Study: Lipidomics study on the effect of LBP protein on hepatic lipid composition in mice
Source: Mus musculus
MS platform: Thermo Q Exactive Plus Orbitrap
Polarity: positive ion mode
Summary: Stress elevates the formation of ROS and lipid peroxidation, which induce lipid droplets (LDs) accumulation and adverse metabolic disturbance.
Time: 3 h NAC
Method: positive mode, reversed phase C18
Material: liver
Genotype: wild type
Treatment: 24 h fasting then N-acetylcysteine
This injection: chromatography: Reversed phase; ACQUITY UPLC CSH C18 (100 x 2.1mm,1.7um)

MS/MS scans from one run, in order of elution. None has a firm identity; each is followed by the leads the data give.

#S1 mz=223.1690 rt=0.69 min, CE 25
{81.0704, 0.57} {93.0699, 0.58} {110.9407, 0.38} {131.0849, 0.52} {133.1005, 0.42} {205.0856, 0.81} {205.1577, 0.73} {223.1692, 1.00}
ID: Best ion formula, uncertain: C14H23O2+. The spectrum may be mixed.

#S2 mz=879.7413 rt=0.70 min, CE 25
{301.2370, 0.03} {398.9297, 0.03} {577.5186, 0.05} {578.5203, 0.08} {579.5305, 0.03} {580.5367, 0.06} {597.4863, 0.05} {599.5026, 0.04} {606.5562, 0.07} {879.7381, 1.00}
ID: The ion is C55H100NaO6+. A better scan would help confirm this.

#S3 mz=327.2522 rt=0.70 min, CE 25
{81.0702, 0.45}(C6H9+) {83.0860, 0.34}(C6H11+) {89.0603, 0.50} {95.0858, 0.56}(C7H11+) {98.9846, 0.38} {109.1014, 0.39}(C8H13+) {133.0856, 0.35} {217.1954, 0.42}(C16H25+ loss of C3H10O4) {229.7943, 0.33} {327.2544, 1.00}(precursor)
ID: Best ion formula, uncertain: C19H35O4+.

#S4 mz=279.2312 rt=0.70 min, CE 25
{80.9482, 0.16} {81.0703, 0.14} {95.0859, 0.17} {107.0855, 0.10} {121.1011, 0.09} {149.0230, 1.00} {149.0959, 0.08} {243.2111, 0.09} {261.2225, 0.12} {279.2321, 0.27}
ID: The ion is C18H31O2+. The spectrum may be mixed.

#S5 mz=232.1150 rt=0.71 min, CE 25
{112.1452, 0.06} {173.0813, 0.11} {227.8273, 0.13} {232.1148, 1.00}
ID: Best ion formula, uncertain: C8H19NNaO5+. This ion alone may not settle the call.

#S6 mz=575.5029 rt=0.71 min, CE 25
{81.0702, 0.22}(C6H9+) {83.0859, 0.17}(C6H11+) {95.0860, 0.30}(C7H11+) {109.1013, 0.12}(C8H13+) {227.2207, 0.11} {239.2376, 0.09}(C16H31O+) {263.2377, 0.09}(C18H31O+) {301.2259, 0.11} {537.0602, 0.08} {575.5031, 1.00}(precursor)
ID: Best ion formula, uncertain: C37H67O4+.

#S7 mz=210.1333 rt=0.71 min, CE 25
{80.9578, 0.10} {88.0757, 0.15}(C4H10NO+ loss of C4H10O4) {89.9261, 0.12} {106.0863, 0.87}(C4H12NO2+ loss of C4H8O3) {118.0865, 0.17}(C5H12NO2+ loss of C3H8O3) {144.9032, 0.10} {167.1537, 0.13} {168.0286, 0.09} {192.1016, 0.12} {210.1330, 1.00}(precursor)
ID: [M+H]+ of C8H19NO5; a weak lead is bis-tris, OCCN(CCO)C(CO)(CO)CO or something close to it. Likely class: Organonitrogen compounds. The spectrum may be mixed.
Structure candidates for C8H19NO5 [M+H]+, most likely first: bis-tris, OCCN(CCO)C(CO)(CO)CO, p=0.39 | something else, p=0.61

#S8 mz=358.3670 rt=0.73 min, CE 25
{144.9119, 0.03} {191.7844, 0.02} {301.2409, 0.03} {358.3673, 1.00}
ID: Best ion formula, uncertain: C22H48NO2+.

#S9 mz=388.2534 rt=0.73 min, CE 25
{89.0599, 1.00}(C4H9O2+ (piece *CCOCCO)) {133.0857, 0.89}(C6H13O3+ (piece *CCOCCOCCO)) {301.2071, 0.73} {301.2456, 0.61}
ID: [M+NH4]+ of C16H34O9, probably Octaethylene glycol, OCCOCCOCCOCCOCCOCCOCCOCCO. The spectrum may be mixed.
Structure candidates for C16H34O9 [M+NH4]+, most likely first: Octaethylene glycol, OCCOCCOCCOCCOCCOCCOCCOCCO, p=0.89 | something else, p=0.11

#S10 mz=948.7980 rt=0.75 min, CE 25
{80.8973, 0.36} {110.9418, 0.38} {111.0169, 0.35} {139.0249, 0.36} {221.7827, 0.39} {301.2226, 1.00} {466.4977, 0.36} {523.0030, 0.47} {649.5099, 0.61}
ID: Best ion formula, uncertain: C59H107NNaO6+. This ion alone may not settle the call.

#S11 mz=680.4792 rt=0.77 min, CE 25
{191.9041, 0.08} {301.2342, 0.21} {439.2024, 0.11}(C26H32O4P+) {495.2640, 1.00} {551.3280, 0.97}(C34H48O4P+ loss of C8H19N) {607.3945, 0.95}(C38H56O4P+ loss of C4H11N) {663.4583, 0.64}(C42H64O4P+ loss of NH3)
ID: The ion is C42H67NO4P+. Likely class: Organic phosphoric acids and derivatives.

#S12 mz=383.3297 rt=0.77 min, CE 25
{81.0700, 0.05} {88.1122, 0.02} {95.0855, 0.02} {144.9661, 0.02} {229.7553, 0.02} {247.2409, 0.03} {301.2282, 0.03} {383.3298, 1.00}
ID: The ion is C27H43O+. A better scan would help confirm this.

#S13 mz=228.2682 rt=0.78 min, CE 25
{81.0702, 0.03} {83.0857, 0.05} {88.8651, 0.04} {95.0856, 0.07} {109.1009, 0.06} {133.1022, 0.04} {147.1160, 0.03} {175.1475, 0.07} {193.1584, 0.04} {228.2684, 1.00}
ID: Best ion formula, uncertain: C15H34N+. The spectrum may be mixed.

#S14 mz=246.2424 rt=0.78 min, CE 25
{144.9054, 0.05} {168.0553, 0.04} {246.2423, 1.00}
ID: Best ion formula, uncertain: C14H32NO2+. A better scan would help confirm this.

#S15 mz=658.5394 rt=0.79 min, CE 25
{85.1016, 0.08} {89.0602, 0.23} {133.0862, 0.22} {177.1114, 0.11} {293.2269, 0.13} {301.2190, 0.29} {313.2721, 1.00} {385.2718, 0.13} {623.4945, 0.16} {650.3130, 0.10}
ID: The ion is C41H72NO5+. A better scan would help confirm this.

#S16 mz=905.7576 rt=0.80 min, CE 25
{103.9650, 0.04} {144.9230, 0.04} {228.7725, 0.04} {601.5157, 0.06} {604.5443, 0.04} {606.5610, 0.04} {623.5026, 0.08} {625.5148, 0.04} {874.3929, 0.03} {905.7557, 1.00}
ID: Best ion formula, uncertain: C59H101O6+. A better scan would help confirm this. The spectrum may be mixed.

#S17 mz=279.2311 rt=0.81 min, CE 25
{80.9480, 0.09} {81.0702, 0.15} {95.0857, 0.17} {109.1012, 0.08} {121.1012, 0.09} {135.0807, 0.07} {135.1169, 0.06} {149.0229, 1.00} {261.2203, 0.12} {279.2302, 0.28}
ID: The ion is C18H31O2+. The spectrum may be mixed.

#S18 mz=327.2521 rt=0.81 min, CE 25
{89.0598, 0.41} {95.0856, 0.53}(C7H11+) {97.1015, 0.31}(C7H13+) {98.9844, 0.24} {109.1009, 0.39}(C8H13+) {133.0850, 0.21} {225.2618, 0.21} {271.2260, 0.28} {301.2181, 0.60} {327.2541, 1.00}(precursor)
ID: Best ion formula, uncertain: C19H35O4+.

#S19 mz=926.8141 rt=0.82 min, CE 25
{81.0705, 0.61}(C6H9+) {95.0856, 0.77}(C7H11+) {109.1012, 0.49}(C8H13+) {110.9487, 0.58} {113.0184, 0.54} {293.2119, 0.48}(C18H29O3+) {301.2437, 0.80} {599.5084, 1.00} {601.5101, 0.67}(C38H67NO4+•) {629.5537, 0.81}(C41H73O4+)
ID: The ion is C59H108NO6+. Likely class: Glycerolipids.

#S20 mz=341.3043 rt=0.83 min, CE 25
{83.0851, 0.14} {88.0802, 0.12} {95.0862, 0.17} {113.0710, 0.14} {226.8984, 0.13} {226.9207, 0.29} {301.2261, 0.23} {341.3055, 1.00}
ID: Best ion formula, uncertain: C21H41O3+. Possibly formed in the source.

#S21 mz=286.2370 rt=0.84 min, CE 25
{133.1004, 0.09}(C10H13+ loss of C6H19NO3) {136.9254, 0.09} {141.1268, 0.18}(C9H17O+ loss of C7H15NO2) {147.1715, 0.09} {184.8649, 0.09} {223.2050, 0.11}(C15H27O+ loss of CH5NO2) {233.1933, 0.16} {251.2004, 1.00}(C16H27O2+ loss of H2O + NH3) {255.2396, 0.10} {269.2098, 0.52}
ID: Likely formula C16H28O3 ([M+NH4]+, ion C16H32NO3+). A better scan would help confirm this.

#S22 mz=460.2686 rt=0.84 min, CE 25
{119.0856, 1.00}(C9H11+) {133.0856, 0.06} {135.0802, 0.25}(C9H11O+) {142.8331, 0.07} {209.8717, 0.07} {313.2729, 0.07} {364.9261, 0.08} {410.7410, 0.08} {415.2054, 0.08}
ID: Best ion formula, uncertain: C26H38NO6+. A better scan would help confirm this.

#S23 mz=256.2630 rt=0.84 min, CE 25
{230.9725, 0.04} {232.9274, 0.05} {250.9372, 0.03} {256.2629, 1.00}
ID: Best ion formula, uncertain: C16H34NO+.

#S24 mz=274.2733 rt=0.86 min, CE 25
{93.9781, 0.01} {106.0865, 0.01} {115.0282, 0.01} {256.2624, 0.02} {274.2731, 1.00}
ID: The ion is C16H36NO2+.

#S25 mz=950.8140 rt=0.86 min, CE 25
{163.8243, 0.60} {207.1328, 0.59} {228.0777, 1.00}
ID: Best ion formula, uncertain: C61H108NO6+. A better scan would help confirm this.

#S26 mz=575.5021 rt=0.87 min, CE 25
{81.0703, 0.26}(C6H9+) {83.0861, 0.14}(C6H11+) {95.0859, 0.24}(C7H11+) {107.0854, 0.07}(C8H11+) {109.1012, 0.15}(C8H13+) {123.1167, 0.10}(C9H15+) {168.0546, 0.07} {199.2297, 0.06} {263.2368, 0.08}(C18H31O+) {575.5011, 1.00}(precursor)
ID: Best ion formula, uncertain: C37H67O4+.

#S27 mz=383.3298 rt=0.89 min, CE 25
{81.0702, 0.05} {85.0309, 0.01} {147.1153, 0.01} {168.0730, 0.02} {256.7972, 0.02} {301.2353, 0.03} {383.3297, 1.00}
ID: The ion is C27H43O+. A better scan would help confirm this.

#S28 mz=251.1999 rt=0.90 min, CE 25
{81.0703, 0.21}(C6H9+ loss of C10H18O2) {93.0701, 0.22}(C7H9+ loss of C9H18O2) {95.0858, 0.21}(C7H11+ loss of C9H16O2) {109.1011, 0.21}(C8H13+ loss of C8H14O2) {121.1010, 0.24}(C9H13+ loss of C7H14O2) {126.0221, 0.36} {137.0457, 0.32} {215.1791, 0.35}(C16H23+ loss of 2 H2O) {233.1903, 0.30}(C16H25O+ loss of H2O) {251.2009, 1.00}(precursor)
ID: The ion is C16H27O2+.

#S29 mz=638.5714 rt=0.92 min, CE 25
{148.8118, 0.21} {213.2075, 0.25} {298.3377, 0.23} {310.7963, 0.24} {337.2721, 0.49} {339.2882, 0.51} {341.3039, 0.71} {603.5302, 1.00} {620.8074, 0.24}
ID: The ion is C39H76NO5+. A better scan would help confirm this.

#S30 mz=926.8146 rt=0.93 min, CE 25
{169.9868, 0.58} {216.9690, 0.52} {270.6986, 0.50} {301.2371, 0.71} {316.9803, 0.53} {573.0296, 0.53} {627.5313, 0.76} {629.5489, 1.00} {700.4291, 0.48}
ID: Likely formula C59H104O6 ([M+NH4]+, ion C59H108NO6+).

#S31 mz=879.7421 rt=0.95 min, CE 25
{316.9858, 0.05} {577.5195, 0.07} {578.5247, 0.07} {579.5364, 0.05}(C37H71O4+) {580.5351, 0.07} {597.4868, 0.07} {605.5499, 0.04} {606.5493, 0.07} {623.5007, 0.05}(C39H68NaO4+) {879.7391, 1.00}(precursor)
ID: Likely formula C55H100O6 ([M+Na]+, ion C55H100NaO6+). Likely class: Glycerolipids. A better scan would help confirm this.

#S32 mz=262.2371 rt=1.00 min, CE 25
{85.0289, 0.01}(C4H5O2+ loss of C10H27NO) {88.0760, 0.02}(C4H10NO+ loss of C10H22O2) {102.0915, 0.01}(C5H12NO+ loss of C9H20O2) {145.0492, 0.01} {200.2004, 0.25}(C12H26NO+ loss of C2H6O2) {218.0644, 0.04} {244.2264, 0.02}(C14H30NO2+ loss of H2O) {262.2369, 1.00}(precursor)
ID: Tentatively 2-[2-(2-hydroxyethoxy)ethyl-octylamino]ethanol, CCCCCCCCN(CCO)CCOCCO (C14H31NO3, [M+H]+). Likely class: Organonitrogen compounds.
Structure candidates for C14H31NO3 [M+H]+, most likely first: 2-[2-(2-hydroxyethoxy)ethyl-octylamino]ethanol, CCCCCCCCN(CCO)CCOCCO, p=0.68 | something else, p=0.32

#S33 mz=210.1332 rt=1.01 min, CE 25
{88.0761, 0.12}(C4H10NO+ loss of C4H10O4) {106.0864, 0.67}(C4H12NO2+ loss of C4H8O3) {118.0863, 0.15}(C5H12NO2+ loss of C3H8O3) {147.0633, 0.02} {150.0539, 0.03} {168.0311, 0.05} {192.1044, 0.01} {192.1229, 0.06}(C8H18NO4+ loss of H2O) {193.0680, 0.03} {210.1326, 1.00}(precursor)
ID: [M+H]+ of C8H19NO5; a weak lead is bis-tris, OCCN(CCO)C(CO)(CO)CO or something close to it. Likely class: Organonitrogen compounds. The spectrum may be mixed.
Structure candidates for C8H19NO5 [M+H]+, most likely first: bis-tris, OCCN(CCO)C(CO)(CO)CO, p=0.44 | something else, p=0.56

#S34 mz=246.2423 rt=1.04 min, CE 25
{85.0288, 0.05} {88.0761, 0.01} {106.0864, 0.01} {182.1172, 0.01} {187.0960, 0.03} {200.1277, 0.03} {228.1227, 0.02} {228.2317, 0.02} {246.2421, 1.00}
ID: The ion is C14H32NO2+.
